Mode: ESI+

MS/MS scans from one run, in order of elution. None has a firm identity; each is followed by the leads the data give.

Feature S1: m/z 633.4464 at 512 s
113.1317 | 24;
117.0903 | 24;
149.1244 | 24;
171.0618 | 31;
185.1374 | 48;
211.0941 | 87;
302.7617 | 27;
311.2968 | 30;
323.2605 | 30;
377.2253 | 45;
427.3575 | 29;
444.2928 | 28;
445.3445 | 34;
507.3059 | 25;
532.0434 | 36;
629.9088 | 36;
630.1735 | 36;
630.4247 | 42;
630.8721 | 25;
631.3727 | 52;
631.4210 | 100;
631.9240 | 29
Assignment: Tentative composition C39H62NaO5+. Another ion of the same compound would help confirm this.

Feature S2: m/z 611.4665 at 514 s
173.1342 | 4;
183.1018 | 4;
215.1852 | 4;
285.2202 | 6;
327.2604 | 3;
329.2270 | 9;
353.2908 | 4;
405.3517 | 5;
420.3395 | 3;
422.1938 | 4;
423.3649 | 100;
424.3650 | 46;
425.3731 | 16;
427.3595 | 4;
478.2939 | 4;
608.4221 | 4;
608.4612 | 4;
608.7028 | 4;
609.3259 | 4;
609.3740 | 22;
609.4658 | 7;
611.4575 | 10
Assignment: Tentative composition C39H63O5+. This scan alone may not settle the call.

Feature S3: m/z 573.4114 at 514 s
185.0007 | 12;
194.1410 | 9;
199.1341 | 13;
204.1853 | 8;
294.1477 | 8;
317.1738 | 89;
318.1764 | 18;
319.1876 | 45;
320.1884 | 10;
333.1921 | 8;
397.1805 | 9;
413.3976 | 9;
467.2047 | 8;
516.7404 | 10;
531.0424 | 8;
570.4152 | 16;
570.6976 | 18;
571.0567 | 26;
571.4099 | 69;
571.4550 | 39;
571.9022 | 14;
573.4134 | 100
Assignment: Tentative composition C33H58NaO6+. This scan alone may not settle the call.

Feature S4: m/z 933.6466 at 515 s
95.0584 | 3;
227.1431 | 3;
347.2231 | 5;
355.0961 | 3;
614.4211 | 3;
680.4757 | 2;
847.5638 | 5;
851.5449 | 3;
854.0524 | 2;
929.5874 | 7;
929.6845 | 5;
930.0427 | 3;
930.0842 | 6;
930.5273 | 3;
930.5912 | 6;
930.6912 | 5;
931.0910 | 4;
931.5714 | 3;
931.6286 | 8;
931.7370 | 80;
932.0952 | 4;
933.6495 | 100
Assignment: Tentative composition C48H94NaO15+. Another ion of the same compound would help confirm this.

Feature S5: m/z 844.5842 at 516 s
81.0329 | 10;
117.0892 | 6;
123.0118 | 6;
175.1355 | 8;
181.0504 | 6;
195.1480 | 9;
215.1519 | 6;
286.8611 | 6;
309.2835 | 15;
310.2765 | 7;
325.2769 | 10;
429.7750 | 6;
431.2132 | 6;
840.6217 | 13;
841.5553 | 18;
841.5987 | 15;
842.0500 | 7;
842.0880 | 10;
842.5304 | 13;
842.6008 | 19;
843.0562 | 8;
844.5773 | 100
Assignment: Tentative composition C47H84NNaO8P+. Another ion of the same compound would help confirm this.

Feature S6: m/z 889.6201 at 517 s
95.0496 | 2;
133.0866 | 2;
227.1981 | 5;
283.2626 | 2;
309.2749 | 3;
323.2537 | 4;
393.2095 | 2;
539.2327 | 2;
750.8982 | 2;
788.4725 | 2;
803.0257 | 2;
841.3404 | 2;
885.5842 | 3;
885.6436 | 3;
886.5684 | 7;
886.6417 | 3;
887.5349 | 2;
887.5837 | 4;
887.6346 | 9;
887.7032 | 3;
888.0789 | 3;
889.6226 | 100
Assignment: Tentative composition C46H90NaO14+. This scan alone may not settle the call.

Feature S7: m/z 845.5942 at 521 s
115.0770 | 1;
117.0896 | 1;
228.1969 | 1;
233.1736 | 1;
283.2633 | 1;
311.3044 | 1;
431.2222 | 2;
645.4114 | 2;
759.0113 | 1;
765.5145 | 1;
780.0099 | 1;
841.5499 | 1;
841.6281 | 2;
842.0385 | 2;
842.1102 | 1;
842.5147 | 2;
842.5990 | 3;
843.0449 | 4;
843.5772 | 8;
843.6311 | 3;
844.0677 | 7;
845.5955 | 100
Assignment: Tentative composition C44H86NaO13+. This scan alone may not settle the call.

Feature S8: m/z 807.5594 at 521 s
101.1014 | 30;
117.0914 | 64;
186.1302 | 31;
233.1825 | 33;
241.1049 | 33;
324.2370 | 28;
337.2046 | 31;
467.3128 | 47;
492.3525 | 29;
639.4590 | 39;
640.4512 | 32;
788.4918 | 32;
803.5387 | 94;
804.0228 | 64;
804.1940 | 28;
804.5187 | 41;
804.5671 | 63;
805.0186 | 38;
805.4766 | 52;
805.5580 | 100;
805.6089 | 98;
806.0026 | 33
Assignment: Fragments with one fitting formula: 117.0914 C6H13O2+.
